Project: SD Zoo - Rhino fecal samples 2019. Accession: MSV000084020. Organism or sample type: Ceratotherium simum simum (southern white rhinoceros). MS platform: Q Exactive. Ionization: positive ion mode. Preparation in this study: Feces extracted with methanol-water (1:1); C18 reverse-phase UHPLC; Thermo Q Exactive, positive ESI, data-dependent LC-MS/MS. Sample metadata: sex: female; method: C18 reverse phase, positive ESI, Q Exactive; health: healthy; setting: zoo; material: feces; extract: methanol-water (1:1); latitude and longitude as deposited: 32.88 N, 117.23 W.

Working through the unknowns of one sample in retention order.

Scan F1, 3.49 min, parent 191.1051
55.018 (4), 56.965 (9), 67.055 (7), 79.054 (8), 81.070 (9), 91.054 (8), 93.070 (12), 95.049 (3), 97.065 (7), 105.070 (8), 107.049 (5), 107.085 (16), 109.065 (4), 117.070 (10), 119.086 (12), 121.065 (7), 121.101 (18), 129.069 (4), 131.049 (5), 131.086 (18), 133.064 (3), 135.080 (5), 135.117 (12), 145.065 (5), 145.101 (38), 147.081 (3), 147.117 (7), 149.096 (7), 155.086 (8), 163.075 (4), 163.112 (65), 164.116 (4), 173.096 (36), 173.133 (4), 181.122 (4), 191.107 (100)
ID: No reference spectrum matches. No formula scored well. Fragments with one fitting formula: 163.112 C11H15O+, 149.096 C10H13O+, 147.117 C11H15+, 145.101 C11H13+, 135.117 C10H15+, 135.080 C9H11O+, 131.086 C10H11+, 129.069 C10H9+, 121.101 C9H13+, 121.065 C8H9O+, 119.086 C9H11+, 117.070 C9H9+, 109.065 C7H9O+, 107.085 C8H11+, 107.049 C7H7O+, 105.070 C8H9+, 97.065 C6H9O+, 93.070 C7H9+, 91.054 C7H7+, 81.070 C6H9+, 79.054 C6H7+, 67.055 C5H7+, 55.018 C3H3O+.

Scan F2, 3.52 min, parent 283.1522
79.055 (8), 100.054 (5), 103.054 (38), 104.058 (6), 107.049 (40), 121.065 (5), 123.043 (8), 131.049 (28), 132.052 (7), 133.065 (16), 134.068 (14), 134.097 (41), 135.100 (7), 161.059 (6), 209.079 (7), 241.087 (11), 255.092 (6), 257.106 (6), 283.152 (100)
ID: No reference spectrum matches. No formula scored well. Fragments with one fitting formula: 134.097 C9H12N+, 121.065 C8H9O+, 107.049 C7H7O+, 103.054 C8H7+, 79.055 C6H7+.

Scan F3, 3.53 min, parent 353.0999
59.050 (16, C3H7O+), 69.904 (5), 76.918 (6), 79.921 (4), 95.086 (6, C7H11+), 124.047 (5), 137.059 (13, C8H9O2+), 181.083 (7), 200.047 (6, C12H8O3+•), 209.079 (9), 353.100 (100, precursor)
ID: Best ion formula, uncertain: C18H18NaO6+. (p = 0.51)

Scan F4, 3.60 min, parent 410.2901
72.081 (4, C4H10N+), 89.108 (5), 145.028 (19, C9H5O2+), 147.044 (35, C9H7O2+), 177.055 (100, C10H9O3+), 218.118 (6, C13H16NO2+ (loss of C10H24O3)), 235.144 (25), 265.155 (16), 392.280 (3), 410.291 (64, precursor)
ID: Best ion formula, uncertain: C23H40NO5+. A better scan would help confirm this. (p = 0.81)

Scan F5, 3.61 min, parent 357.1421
102.091 (5, C5H12NO+), 123.042 (3), 209.079 (4), 281.126 (37, C15H18N2NaO2+ (loss of C2H4O3)), 299.137 (4), 325.116 (100, C16H18N2NaO4+ (loss of CH4O)), 326.119 (10), 357.144 (29, precursor)
ID: C17H22N2NaO5+; most likely C17H22N2O5 as [M+Na]+. No structure assigned. Likely class: Carboxylic acids and derivatives. (p = 0.80)

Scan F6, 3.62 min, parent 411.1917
72.081 (4, C4H10N+), 89.108 (5, C4H13N2+), 145.029 (21, C9H5O2+), 147.044 (45, C9H7O2+ coumaroyl acylium), 177.055 (100, C10H9O3+ feruloyl acylium), 178.058 (4), 218.118 (6, C13H16NO2+ (loss of C10H11NO3)), 235.144 (26, C13H19N2O2+ (loss of C10H8O3)), 265.155 (22, C14H21N2O3+ (loss of C9H6O2)), 411.194 (4, precursor)
ID: Likely COc1cc(C=CC(=O)NCCCCNC(=O)C=Cc2ccc(O)cc2)ccc1O (C23H26N2O5, [M+H]+). Likely class: Cinnamic acids and derivatives. (p = 0.71).
Ranked candidates for C23H26N2O5 [M+H]+: COc1cc(C=CC(=O)NCCCCNC(=O)C=Cc2ccc(O)cc2)ccc1O, p=71%; Coumaroyl feruloylputrescine, COc1cc(C=CC(=O)N(CCCCN)C(=O)C=Cc2ccc(O)cc2)ccc1O, p=4%; none of these, p=25%

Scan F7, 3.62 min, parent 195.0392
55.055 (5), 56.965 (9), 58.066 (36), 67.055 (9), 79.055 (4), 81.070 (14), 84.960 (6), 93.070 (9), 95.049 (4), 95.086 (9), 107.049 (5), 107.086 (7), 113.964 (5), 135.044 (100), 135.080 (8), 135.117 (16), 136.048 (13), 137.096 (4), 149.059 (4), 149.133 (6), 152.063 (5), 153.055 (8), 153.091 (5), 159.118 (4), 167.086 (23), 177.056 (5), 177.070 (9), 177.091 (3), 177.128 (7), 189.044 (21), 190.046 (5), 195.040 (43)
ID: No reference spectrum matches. No formula scored well.

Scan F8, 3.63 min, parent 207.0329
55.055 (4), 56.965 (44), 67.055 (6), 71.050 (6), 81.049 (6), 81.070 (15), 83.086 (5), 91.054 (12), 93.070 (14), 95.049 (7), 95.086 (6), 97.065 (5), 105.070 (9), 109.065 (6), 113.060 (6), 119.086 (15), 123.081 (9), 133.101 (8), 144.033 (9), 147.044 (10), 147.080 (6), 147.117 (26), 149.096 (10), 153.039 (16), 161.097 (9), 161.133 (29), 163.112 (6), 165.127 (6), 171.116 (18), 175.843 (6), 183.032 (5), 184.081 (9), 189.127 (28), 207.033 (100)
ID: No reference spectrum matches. No formula scored well. Fragments with one fitting formula: 113.060 C6H9O2+, 109.065 C7H9O+, 97.065 C6H9O+, 95.049 C6H7O+, 91.054 C7H7+, 83.086 C6H11+, 81.070 C6H9+, 67.055 C5H7+, 55.055 C4H7+. Possible markers: 91.054 (benzyl or tropylium).

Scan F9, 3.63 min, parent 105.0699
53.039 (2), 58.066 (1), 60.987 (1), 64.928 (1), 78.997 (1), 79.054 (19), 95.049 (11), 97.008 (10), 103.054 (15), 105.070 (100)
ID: The ion is C8H9+. A better scan would help confirm this.

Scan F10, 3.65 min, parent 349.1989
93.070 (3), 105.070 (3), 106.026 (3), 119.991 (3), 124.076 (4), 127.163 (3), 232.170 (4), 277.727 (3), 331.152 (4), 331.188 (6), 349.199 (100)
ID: The ion is C18H30NaO5+. Another ion of the same compound would help confirm this.

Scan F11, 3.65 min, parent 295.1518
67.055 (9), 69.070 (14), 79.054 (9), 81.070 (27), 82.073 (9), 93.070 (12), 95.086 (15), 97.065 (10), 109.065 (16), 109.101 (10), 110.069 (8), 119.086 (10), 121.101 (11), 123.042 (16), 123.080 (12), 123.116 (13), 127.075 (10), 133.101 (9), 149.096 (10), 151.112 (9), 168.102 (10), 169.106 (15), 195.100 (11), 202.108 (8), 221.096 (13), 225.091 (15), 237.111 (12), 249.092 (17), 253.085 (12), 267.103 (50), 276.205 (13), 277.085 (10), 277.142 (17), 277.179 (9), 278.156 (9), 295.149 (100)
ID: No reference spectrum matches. No formula scored well. Losses from the precursor: H2O to 277.142. Fragments with one fitting formula: 151.112 C10H15O+, 133.101 C10H13+, 127.075 C7H11O2+, 123.116 C9H15+, 123.080 C8H11O+, 121.101 C9H13+, 119.086 C9H11+, 109.101 C8H13+, 109.065 C7H9O+, 97.065 C6H9O+, 95.086 C7H11+, 93.070 C7H9+, 81.070 C6H9+, 79.054 C6H7+, 69.070 C5H9+, 67.055 C5H7+.

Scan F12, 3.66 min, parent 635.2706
77.097 (6), 86.960 (6), 123.001 (7), 140.071 (7, C7H10NO2+), 214.068 (8), 245.128 (15, C14H17N2O2+), 257.129 (7, C15H17N2O2+), 287.139 (100, C16H19N2O3+), 288.143 (10), 303.135 (7, C16H19N2O4+), 305.150 (79, C16H21N2O4+), 331.236 (6), 432.191 (9, C25H26N3O4+), 584.157 (8), 602.856 (8)
ID: C33H39N4O9+; most likely C33H38N4O9 as [M+H]+. No structure assigned. A better scan would help confirm this. (p = 0.71)

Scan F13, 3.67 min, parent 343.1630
60.023 (1), 60.045 (2, C2H6NO+), 81.070 (1, C6H9+), 84.081 (2, C5H10N+), 107.085 (2, C8H11+), 109.102 (1, C8H13+), 121.065 (2, C8H9O+), 297.157 (4, C16H22N2NaO2+ (loss of CH2O2)), 315.169 (5, C16H24N2NaO3+ (loss of CO)), 343.163 (100, precursor)
ID: Best ion formula, uncertain: C17H24N2NaO4+. (p = 0.63)

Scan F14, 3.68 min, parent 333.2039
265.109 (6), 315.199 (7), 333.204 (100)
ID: Best ion formula, uncertain: C18H30NaO4+. A better scan would help confirm this.

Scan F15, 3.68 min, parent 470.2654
55.055 (8, C4H7+), 83.086 (10, C6H11+), 126.091 (10, C7H12NO+), 147.043 (4, C9H7O2+), 166.086 (13, C9H12NO2+), 180.103 (8, C10H14NO2+), 183.985 (4), 228.222 (4), 285.157 (7), 296.237 (4, C21H30N+ (loss of C5H6N2O5)), 345.181 (98, C19H25N2O4+ (loss of C7H11NO)), 346.183 (6), 406.270 (24), 407.272 (5), 470.266 (100, precursor)
ID: Best ion formula, uncertain: C26H36N3O5+. May be an in-source fragment. (p = 0.75)

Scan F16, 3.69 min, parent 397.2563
59.050 (3, C3H7O+), 84.938 (2), 131.070 (4, C6H11O3+), 198.114 (3), 209.079 (3, C9H14NaO4+ (loss of C11H24O2)), 211.095 (4, C9H16NaO4+ (loss of C11H22O2)), 235.093 (3), 323.147 (2), 379.252 (3), 397.258 (100, precursor)
ID: Best ion formula, uncertain: C20H38NaO6+. A better scan would help confirm this. (p = 0.78)
